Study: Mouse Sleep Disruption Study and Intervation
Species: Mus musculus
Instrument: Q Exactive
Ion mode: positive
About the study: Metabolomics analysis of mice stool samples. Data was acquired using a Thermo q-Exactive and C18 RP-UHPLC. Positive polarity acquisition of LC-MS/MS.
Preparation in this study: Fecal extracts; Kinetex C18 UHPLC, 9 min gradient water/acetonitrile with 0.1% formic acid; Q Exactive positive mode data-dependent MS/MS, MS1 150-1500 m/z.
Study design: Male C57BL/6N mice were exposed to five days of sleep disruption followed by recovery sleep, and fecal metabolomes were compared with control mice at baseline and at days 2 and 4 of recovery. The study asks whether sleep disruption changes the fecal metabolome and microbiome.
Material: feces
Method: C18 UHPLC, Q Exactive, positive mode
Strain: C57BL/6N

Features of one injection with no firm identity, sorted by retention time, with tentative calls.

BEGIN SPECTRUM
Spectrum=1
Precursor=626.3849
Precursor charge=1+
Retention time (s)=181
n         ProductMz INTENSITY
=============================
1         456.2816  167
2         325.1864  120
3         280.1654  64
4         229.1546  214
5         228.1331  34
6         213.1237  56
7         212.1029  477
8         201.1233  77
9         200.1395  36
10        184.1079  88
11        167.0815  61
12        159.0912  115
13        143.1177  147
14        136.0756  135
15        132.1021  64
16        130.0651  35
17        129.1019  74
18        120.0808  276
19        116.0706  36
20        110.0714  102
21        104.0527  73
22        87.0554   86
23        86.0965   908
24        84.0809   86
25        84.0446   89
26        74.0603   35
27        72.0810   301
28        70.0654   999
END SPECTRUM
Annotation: Tentatively CCC(C)C(NC(=O)CNC(=O)C(CC(C)C)NC(=O)C1CCCN1)C(=O)NC(C(=O)NCC(=O)NCC(=O)O)C(C)CC or a related isomer (C29H51N7O8, [M+H]+). Estimated probability 0.50.
Peaks: 70.0654 C4H8N+ | 72.0810 C4H10N+ | 84.0446 C4H6NO+ | 84.0809 C5H10N+ | 86.0965 C5H12N+ | 87.0554 C3H7N2O+ | 110.0714 C5H8N3+ | 132.1021 C6H14NO2+ | 136.0756 C8H10NO+ | 143.1177 C7H15N2O+ | 159.0912 C10H11N2+ | 167.0815 C8H11N2O2+ | 184.1079 C8H14N3O2+ | 201.1233 C9H17N2O3+ | 212.1029 C9H14N3O3+ | 213.1237 C10H17N2O3+ | 229.1546 C11H21N2O3+ | 280.1654 C14H22N3O3+ | 456.2816 C21H38N5O6+

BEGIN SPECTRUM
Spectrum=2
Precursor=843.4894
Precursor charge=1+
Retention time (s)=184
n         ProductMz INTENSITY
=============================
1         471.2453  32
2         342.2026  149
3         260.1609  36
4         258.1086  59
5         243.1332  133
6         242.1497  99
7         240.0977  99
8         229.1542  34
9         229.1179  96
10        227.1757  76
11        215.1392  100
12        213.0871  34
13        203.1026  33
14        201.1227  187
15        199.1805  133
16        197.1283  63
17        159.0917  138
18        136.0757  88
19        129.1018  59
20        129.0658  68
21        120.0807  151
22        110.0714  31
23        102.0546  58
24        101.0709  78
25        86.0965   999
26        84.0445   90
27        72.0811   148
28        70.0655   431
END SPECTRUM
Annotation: Low-mass fragments fit 159.0917 C10H11N2+, 129.0658 C5H9N2O2+, 102.0546 C4H8NO2+, 101.0709 C4H9N2O+, 86.0965 C5H12N+, 84.0445 C4H6NO+, 72.0811 C4H10N+, 70.0655 C4H8N+. Formula: undetermined. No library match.

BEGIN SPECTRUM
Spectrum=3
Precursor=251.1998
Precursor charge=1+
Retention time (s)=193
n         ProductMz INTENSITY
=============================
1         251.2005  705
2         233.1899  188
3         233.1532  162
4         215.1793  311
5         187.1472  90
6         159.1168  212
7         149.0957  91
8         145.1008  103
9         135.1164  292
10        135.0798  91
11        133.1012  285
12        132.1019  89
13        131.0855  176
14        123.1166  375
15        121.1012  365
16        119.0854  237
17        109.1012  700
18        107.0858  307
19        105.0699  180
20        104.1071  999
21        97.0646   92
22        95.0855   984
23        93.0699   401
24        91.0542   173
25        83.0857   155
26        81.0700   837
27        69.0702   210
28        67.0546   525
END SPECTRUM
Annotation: Ion formula C16H27O2+; adduct and structure open. Estimated probability 1.00.
Peaks: 67.0546 C5H7+ | 69.0702 C5H9+ | 81.0700 C6H9+ | 83.0857 C6H11+ | 91.0542 C7H7+ | 93.0699 C7H9+ | 95.0855 C7H11+ | 97.0646 C6H9O+ | 105.0699 C8H9+ | 107.0858 C8H11+ | 109.1012 C8H13+ | 119.0854 C9H11+ | 121.1012 C9H13+ | 123.1166 C9H15+ | 131.0855 C10H11+ | 133.1012 C10H13+ | 135.0798 C9H11O+ | 135.1164 C10H15+ | 149.0957 C10H13O+ | 187.1472 C14H19+ | 215.1793 C16H23+ | 233.1899 C16H25O+ | 251.2005 C16H27O2+ precursor

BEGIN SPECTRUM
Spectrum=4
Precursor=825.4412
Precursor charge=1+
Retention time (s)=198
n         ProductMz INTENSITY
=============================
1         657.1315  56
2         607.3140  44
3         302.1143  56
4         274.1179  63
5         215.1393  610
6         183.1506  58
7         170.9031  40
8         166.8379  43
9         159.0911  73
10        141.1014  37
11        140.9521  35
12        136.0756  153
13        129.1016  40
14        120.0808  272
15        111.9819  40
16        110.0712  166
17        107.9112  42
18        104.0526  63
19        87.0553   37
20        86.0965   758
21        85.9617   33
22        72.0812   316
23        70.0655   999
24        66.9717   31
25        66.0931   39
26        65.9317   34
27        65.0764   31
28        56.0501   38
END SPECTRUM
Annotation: Low-mass fragments fit 159.0911 C10H11N2+, 86.0965 C5H12N+, 72.0812 C4H10N+, 70.0655 C4H8N+. Formula: undetermined. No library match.

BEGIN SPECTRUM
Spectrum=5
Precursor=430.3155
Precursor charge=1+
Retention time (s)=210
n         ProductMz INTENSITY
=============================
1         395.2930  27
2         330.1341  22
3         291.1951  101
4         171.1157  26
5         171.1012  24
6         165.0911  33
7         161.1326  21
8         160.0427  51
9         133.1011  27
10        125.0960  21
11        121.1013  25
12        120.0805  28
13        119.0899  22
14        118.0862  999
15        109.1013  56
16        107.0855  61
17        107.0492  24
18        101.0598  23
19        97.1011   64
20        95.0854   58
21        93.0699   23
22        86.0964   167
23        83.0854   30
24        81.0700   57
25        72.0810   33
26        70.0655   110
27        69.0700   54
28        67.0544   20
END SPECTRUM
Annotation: Ion C23H44NO6+, likely [M+H]+ of C23H43NO6; structure open. A better scan would help confirm this. Estimated probability 0.80.
Peaks: 69.0700 C5H9+ | 70.0655 C4H8N+ | 81.0700 C6H9+ | 86.0964 C5H12N+ | 95.0854 C7H11+ | 97.1011 C7H13+ | 107.0855 C8H11+ | 109.1013 C8H13+ | 118.0862 C5H12NO2+

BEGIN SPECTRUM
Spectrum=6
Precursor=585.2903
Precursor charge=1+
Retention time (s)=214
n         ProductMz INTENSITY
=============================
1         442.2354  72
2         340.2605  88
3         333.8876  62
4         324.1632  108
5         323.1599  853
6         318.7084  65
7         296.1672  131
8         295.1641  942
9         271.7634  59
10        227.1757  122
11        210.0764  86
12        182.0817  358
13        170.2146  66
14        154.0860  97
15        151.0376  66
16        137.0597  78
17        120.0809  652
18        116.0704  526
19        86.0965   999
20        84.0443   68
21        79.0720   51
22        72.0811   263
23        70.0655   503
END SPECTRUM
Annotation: Ion C30H41N4O8+, likely [M+H]+ of C30H40N4O8; structure open. Estimated probability 0.75.
Peaks: 70.0655 C4H8N+ | 72.0811 C4H10N+ | 84.0443 C4H6NO+ | 86.0965 C5H12N+ | 116.0704 C5H10NO2+ | 137.0597 C8H9O2+ | 154.0860 C8H12NO2+ | 182.0817 C9H12NO3+ | 210.0764 C10H12NO4+ | 227.1757 C12H23N2O2+ | 295.1641 C15H23N2O4+ | 323.1599 C16H23N2O5+ | 340.2605 C18H34N3O3+

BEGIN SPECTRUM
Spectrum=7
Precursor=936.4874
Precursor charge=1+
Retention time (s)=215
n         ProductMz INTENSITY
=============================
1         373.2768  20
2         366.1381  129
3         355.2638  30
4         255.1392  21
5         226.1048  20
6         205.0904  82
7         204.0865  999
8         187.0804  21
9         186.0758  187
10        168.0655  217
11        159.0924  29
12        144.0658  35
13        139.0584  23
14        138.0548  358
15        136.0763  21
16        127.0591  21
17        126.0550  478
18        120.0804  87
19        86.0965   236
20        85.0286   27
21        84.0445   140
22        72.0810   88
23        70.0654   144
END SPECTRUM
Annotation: Low-mass fragments fit 86.0965 C5H12N+, 84.0445 C4H6NO+, 72.0810 C4H10N+, 70.0654 C4H8N+. Formula: undetermined. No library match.

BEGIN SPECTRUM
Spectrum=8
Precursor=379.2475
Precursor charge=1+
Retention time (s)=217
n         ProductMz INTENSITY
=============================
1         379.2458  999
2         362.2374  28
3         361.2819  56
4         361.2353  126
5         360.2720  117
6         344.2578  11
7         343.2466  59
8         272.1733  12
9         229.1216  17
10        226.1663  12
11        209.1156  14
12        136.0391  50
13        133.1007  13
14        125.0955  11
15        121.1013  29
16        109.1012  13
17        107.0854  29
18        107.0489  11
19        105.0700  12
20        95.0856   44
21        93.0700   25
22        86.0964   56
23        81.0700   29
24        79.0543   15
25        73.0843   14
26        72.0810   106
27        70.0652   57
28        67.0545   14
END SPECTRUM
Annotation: Low-mass fragments fit 133.1007 C10H13+, 121.1013 C9H13+, 109.1012 C8H13+, 107.0854 C8H11+, 105.0700 C8H9+, 95.0856 C7H11+, 93.0700 C7H9+, 86.0964 C5H12N+, 81.0700 C6H9+, 79.0543 C6H7+, 72.0810 C4H10N+, 70.0652 C4H8N+, 67.0545 C5H7+. Formula: undetermined. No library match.

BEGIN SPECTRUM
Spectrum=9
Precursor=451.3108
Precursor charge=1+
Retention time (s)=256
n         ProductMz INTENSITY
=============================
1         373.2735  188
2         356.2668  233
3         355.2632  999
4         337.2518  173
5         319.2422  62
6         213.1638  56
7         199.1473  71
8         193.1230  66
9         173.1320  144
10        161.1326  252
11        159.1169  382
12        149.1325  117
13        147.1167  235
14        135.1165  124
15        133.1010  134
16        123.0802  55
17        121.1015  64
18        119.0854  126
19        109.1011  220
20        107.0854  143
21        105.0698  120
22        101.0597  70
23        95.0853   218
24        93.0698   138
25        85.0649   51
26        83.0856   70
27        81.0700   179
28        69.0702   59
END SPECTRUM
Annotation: Low-mass fragments fit 173.1320 C13H17+, 161.1326 C12H17+, 159.1169 C12H15+, 149.1325 C11H17+, 147.1167 C11H15+, 135.1165 C10H15+, 133.1010 C10H13+, 121.1015 C9H13+, 119.0854 C9H11+, 109.1011 C8H13+, 107.0854 C8H11+, 105.0698 C8H9+, 95.0853 C7H11+, 93.0698 C7H9+, 83.0856 C6H11+, 81.0700 C6H9+, 69.0702 C5H9+. Formula: undetermined. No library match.

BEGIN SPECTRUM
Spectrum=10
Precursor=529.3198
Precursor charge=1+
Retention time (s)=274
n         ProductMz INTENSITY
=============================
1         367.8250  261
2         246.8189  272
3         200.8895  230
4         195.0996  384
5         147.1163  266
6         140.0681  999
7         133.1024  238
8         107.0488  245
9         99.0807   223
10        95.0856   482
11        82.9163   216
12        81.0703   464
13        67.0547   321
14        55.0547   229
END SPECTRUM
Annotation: Low-mass fragments fit 147.1163 C11H15+, 99.0807 C6H11O+, 95.0856 C7H11+, 81.0703 C6H9+, 67.0547 C5H7+, 55.0547 C4H7+. Formula: undetermined. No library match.
